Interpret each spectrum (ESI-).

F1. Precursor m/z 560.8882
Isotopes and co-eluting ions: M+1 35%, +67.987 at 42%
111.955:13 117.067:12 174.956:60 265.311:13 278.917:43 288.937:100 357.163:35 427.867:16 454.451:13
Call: Reads as inorganic or metal-containing ion. Eluted at 3.0 min. Collision energy 25.

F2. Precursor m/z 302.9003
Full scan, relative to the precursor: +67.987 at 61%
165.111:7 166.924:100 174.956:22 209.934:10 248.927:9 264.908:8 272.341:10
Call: Reads as inorganic or metal-containing ion. Eluted at 2.9 min. Collision energy 25.

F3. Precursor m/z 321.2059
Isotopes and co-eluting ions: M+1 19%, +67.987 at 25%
102.948:1 122.985:1 146.938:4 146.961:9 174.956:49 190.928:1 191.946:1 215.160:2 252.943:6 253.218:100[C16H29O2- loss of CHNaO2] 264.897:2 302.940:1 321.206:33[precursor]
Call: Tentative composition C17H30NaO4-. This ion alone may not settle the call. Eluted at 3.0 min. Collision energy 25.

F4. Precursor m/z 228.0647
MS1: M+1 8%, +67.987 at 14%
78.958:38 122.984:5 130.983:4 131.984:18 132.980:3 158.978:6 159.979:52 160.976:10 168.043:100[C4H11NO4P- loss of C2H4O2] 182.954:5 213.923:7
Call: Tentative composition C6H15NO6P-. This spectrum alone may not be enough to confirm it. Eluted at 3.0 min. Collision energy 25.

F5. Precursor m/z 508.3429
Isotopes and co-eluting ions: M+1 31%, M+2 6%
168.043:2 174.956:7 215.138:1 224.070:10[C7H15NO5P-] 242.081:2 283.265:100[C18H35O2-] 304.915:14 508.343:30[precursor]
Call: C25H51NO7P-; most likely C25H52NO7P as [M-H]-. No structure assigned. Class: Glycerophospholipids. Eluted at 2.7 min. Collision energy 25.
Ranked candidates for C25H52NO7P [M-H]-: CCCCCCCCCCCCCCCCCC(=O)OCC(O)COP(=O)(O)OCCN(C)C (0.19); CCCCCCCCCCCCCCCCCC(=O)OC(CO)COP(=O)(O)OCCN(C)C (0.03); not listed (0.78)

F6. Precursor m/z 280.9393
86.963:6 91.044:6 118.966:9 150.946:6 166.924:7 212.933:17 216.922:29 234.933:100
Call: Reads as inorganic or metal-containing ion. Eluted at 2.7 min. Collision energy 25.

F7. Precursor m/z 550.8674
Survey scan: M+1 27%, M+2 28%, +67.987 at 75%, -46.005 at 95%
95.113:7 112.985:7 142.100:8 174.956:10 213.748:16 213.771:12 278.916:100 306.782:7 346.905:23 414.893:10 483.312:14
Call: Reads as inorganic or metal-containing ion. Eluted at 2.5 min. Collision energy 25.

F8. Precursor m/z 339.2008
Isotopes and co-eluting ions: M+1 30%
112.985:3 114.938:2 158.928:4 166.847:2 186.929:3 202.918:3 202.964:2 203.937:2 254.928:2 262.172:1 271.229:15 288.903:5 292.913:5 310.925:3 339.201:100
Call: Tentative composition C19H31O3S-. This spectrum alone may not be enough to confirm it. Eluted at 2.9 min. Collision energy 25.

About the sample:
Organism: Homo sapiens
Mass spectrometer: ABI Sciex 6600 TripleTOF
Material: Cultured cells
Genotype: circLARP2 knockout
Strain: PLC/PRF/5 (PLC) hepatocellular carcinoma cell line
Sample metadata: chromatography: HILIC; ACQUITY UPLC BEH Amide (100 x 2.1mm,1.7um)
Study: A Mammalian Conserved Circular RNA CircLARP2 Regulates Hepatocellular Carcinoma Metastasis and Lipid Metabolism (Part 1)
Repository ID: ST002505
